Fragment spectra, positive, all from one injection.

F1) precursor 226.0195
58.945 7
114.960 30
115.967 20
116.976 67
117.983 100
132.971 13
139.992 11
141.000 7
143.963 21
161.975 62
Reads as inorganic or metal-containing ion. Retention 365 s.

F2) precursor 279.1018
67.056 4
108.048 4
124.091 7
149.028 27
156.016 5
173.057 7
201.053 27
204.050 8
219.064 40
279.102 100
Tentative composition C10H19N2O5S+. The call may need more than this one scan. Retention 366 s.

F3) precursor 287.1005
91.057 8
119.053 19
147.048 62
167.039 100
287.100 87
Ranked ion formulas (unconfirmed): C13H14F3N2O2+, score 0.14. Retention 367 s.

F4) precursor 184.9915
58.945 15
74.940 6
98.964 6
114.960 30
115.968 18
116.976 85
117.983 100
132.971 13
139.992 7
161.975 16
Reads as inorganic or metal-containing ion. Retention 367 s.

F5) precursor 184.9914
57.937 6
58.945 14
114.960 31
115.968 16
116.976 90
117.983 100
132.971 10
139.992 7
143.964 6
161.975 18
Reads as inorganic or metal-containing ion. Retention 371 s.

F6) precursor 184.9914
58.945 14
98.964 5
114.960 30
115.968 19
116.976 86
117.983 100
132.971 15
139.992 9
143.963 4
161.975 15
Reads as inorganic or metal-containing ion. Retention 375 s.

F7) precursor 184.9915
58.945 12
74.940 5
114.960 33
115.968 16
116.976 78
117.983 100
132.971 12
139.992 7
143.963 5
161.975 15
Reads as inorganic or metal-containing ion. Retention 378 s.

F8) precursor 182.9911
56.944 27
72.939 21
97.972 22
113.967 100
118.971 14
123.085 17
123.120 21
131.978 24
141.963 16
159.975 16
Reads as inorganic or metal-containing ion. Retention 382 s.

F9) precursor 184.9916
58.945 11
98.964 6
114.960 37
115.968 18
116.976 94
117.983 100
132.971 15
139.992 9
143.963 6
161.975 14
Reads as inorganic or metal-containing ion. Retention 382 s.

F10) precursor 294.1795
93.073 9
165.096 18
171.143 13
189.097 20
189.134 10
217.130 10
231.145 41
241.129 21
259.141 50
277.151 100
Mass differences fit NH3 to 277.151, H2O + NH3 to 259.141. Retention 383 s.

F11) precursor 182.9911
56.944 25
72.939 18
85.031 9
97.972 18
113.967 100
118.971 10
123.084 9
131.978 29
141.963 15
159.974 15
Reads as inorganic or metal-containing ion. Retention 385 s.

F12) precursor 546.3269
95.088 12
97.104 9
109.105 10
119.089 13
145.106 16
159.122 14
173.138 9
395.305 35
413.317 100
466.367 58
Mass differences fit SO3 to 466.367. Retention 385 s.

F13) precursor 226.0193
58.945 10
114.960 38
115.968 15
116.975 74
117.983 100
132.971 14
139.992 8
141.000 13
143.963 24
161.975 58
Reads as inorganic or metal-containing ion. Retention 385 s.

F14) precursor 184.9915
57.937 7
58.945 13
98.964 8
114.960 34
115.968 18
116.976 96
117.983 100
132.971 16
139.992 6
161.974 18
Reads as inorganic or metal-containing ion. Retention 386 s.

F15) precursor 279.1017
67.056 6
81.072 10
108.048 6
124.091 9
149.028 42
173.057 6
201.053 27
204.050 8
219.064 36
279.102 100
Tentative composition C18H15O3+. Possibly formed in the source. Some main peaks are unassigned, so the spectrum may be mixed. Retention 386 s.

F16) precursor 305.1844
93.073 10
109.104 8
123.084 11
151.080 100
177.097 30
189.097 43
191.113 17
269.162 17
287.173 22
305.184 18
Mass differences fit H2O to 287.173, 2 H2O to 269.162. Retention 388 s.

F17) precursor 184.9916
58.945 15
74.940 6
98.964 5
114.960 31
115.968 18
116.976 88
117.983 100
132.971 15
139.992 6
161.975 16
Reads as inorganic or metal-containing ion. Retention 389 s.

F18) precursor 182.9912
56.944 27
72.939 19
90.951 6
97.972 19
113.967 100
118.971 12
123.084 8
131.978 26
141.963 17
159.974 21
Reads as inorganic or metal-containing ion. Retention 390 s.

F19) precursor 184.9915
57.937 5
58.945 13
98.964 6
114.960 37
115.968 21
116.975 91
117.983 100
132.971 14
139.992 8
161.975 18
Reads as inorganic or metal-containing ion. Retention 393 s.

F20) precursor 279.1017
67.056 7
81.072 5
92.052 6 C3H10NS+
124.091 6
149.028 38 C5H9O3S+
173.057 5 C6H9N2O4+
201.052 32 C4H13N2O5S+ loss of C6H6
204.051 6
219.064 34
279.102 100 precursor
Tentative composition C10H19N2O5S+. The call may need more than this one scan. Retention 394 s.
Structure candidates for C10H18N2O5S [M+H]+, most likely first: 0.32 gamma-Glutamylmethionine, CSCCC(NC(=O)CCC(N)C(=O)O)C(=O)O; 0.68 other

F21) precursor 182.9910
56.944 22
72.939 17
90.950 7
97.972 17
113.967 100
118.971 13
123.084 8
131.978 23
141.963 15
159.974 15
Reads as inorganic or metal-containing ion. Retention 396 s.

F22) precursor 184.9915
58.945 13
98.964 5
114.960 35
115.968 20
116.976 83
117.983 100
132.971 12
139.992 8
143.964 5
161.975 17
Reads as inorganic or metal-containing ion. Retention 397 s.

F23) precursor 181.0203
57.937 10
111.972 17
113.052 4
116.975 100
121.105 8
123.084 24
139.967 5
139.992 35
Reads as inorganic or metal-containing ion. Retention 398 s.

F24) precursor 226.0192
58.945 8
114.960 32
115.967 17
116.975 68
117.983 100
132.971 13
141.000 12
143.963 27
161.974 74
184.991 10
Reads as inorganic or metal-containing ion. Retention 399 s.

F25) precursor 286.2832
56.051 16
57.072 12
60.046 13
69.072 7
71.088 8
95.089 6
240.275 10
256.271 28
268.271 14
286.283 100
Mass differences fit H2O to 268.271, CH2O to 256.271. Retention 400 s.

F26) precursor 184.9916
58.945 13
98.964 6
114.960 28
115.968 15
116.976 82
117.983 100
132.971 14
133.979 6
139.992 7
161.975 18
Reads as inorganic or metal-containing ion. Retention 400 s.

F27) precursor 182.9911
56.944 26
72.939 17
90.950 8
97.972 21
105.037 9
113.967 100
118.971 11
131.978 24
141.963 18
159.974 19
Reads as inorganic or metal-containing ion. Retention 401 s.

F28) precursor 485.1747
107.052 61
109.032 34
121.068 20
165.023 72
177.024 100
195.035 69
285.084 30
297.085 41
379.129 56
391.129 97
Ranked ion formulas (unconfirmed): C25H29N2O6S+, score 0.09. Retention 404 s.

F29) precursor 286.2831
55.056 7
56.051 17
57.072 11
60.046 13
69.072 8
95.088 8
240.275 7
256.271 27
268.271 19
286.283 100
Tentative composition C18H37O2+. What was isolated is the M+1 isotope of that ion. Retention 404 s.

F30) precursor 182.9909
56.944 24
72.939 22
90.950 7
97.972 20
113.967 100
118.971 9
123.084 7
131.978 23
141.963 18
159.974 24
Reads as inorganic or metal-containing ion. Retention 405 s.

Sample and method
Source: Mus musculus
Mass spectrometer: Q Exactive
Project: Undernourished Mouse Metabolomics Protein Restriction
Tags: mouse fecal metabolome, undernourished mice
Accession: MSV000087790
